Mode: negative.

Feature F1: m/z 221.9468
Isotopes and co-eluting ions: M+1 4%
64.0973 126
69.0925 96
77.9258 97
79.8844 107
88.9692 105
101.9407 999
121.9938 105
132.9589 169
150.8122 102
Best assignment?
Reads as inorganic or metal-containing ion. RT = 8.3 min Collision energy 35.

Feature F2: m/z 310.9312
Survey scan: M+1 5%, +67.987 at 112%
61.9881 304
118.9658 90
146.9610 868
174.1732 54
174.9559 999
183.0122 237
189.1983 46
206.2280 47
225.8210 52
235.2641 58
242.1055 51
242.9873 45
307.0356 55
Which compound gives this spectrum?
Reads as inorganic or metal-containing ion. RT = 8.3 min Collision energy 35.

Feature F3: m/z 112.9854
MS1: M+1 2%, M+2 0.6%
68.9955 999 CF3- (CO2 lost)
84.9903 29
112.9852 22 precursor
What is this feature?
[M-H]- of C2HF3O2, probably Trifluoroacetic acid, O=C(O)C(F)(F)F. Class: Carboxylic acids and derivatives. RT = 8.3 min Collision energy 35.
Chance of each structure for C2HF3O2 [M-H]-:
  Trifluoroacetic acid, O=C(O)C(F)(F)F (81%)
  something else (19%)

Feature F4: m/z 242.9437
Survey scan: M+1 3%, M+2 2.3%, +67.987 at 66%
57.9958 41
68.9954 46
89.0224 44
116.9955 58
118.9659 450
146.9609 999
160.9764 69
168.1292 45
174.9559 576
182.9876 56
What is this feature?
Reads as inorganic or metal-containing ion. RT = 8.3 min Collision energy 35.

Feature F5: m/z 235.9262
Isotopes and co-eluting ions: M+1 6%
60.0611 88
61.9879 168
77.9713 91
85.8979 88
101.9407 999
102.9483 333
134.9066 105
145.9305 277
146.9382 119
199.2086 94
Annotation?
Reads as inorganic or metal-containing ion. RT = 8.3 min Collision energy 35.

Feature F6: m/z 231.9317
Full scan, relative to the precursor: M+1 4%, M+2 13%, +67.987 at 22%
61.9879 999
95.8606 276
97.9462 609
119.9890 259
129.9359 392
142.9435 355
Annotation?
Reads as inorganic or metal-containing ion. RT = 8.3 min Collision energy 35.

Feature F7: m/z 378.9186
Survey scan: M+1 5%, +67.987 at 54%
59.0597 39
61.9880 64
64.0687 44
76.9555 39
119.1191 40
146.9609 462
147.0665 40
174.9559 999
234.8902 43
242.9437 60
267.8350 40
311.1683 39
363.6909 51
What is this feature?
Reads as inorganic or metal-containing ion. RT = 8.3 min Collision energy 35.

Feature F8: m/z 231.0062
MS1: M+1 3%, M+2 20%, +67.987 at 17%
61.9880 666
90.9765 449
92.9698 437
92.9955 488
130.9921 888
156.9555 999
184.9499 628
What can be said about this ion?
Reads as inorganic or metal-containing ion. This scan alone may not settle the call. RT = 8.3 min Collision energy 35.

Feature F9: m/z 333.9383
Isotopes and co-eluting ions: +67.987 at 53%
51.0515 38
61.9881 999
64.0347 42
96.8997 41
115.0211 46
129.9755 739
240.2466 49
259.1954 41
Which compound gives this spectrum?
Likely salt cluster ion: C4NO7F6Na2-. This scan alone may not settle the call. RT = 8.3 min Collision energy 35.

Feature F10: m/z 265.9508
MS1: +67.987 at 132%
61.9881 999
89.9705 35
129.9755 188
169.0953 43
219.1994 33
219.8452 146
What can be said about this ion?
Likely salt cluster ion: C3H3NO9Na3-. RT = 8.3 min Collision energy 35.

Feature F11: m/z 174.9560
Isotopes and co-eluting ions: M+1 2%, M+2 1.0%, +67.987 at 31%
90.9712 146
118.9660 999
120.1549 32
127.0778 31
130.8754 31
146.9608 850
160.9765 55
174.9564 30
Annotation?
Likely calcium adduct ion: CaC3H3O6-. RT = 8.3 min Collision energy 35.

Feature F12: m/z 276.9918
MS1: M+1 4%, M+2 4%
61.9880 42
141.0922 43
192.9892 999 C5H2F4NaO2- (CH2F2O2 lost)
209.0795 193
212.9954 85 C5H3F5NaO2- (CHFO2 lost)
259.2511 35
What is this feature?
C6H4F6NaO4-; most likely C5H4F6O2 as [M-H+HCOONa]-. No structure assigned. This ion alone may not settle the call. RT = 8.3 min Collision energy 35.

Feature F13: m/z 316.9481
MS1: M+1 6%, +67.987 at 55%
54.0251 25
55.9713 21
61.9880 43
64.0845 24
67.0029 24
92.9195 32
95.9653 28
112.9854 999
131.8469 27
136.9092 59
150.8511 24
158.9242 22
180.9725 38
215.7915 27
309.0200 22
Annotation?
Reads as inorganic or metal-containing ion. RT = 8.3 min Collision energy 35.

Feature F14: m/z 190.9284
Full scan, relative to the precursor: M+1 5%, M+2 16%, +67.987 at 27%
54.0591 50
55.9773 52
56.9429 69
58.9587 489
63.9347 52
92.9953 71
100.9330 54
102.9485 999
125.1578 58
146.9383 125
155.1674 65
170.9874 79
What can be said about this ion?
Reads as inorganic or metal-containing ion. RT = 8.3 min Collision energy 35.

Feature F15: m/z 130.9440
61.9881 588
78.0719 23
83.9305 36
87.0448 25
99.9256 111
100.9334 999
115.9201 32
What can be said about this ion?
Reads as inorganic or metal-containing ion. RT = 8.3 min Collision energy 35.

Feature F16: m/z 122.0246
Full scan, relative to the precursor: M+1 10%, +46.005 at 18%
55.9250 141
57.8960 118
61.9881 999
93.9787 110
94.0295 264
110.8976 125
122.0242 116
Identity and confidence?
Best ion formula, uncertain: C6H4NO2-. This scan alone may not settle the call. Much of the strong signal is not assigned to this ion. RT = 8.3 min Collision energy 35.

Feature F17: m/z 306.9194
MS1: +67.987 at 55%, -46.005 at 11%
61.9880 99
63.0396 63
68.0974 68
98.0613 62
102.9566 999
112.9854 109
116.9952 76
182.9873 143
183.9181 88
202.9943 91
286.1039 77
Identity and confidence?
Likely salt cluster ion: C4O4ClF6Na2-. RT = 8.3 min Collision energy 35.

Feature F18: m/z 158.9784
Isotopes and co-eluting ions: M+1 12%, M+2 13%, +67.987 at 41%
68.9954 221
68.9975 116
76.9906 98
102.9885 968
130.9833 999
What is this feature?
Likely magnesium adduct ion: MgC3H3O6-. This scan alone may not settle the call. RT = 8.4 min Collision energy 35.

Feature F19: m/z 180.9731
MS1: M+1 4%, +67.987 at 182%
68.9955 74 CF3-
81.9564 69
92.9195 270
92.9935 259
112.9854 999 C2F3O2- (CHNaO2 lost)
136.9831 153 C2HF3NaO2- (CO2 lost)
What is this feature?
[M-H+HCOONa]- of C2HF3O2, probably Trifluoroacetic acid, O=C(O)C(F)(F)F. Class: Carboxylic acids and derivatives. This ion alone may not settle the call. RT = 8.4 min Collision energy 35.

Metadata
Sample origin: Vibrio cholerae
Mass spectrometer: Thermo Fusion Orbitrap
Study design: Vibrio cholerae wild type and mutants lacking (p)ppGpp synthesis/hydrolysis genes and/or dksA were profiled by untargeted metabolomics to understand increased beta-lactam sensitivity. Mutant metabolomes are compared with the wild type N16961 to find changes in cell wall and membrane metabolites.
This injection: strain: N16961 background; material: bacterial cells; method: rp neg
Study: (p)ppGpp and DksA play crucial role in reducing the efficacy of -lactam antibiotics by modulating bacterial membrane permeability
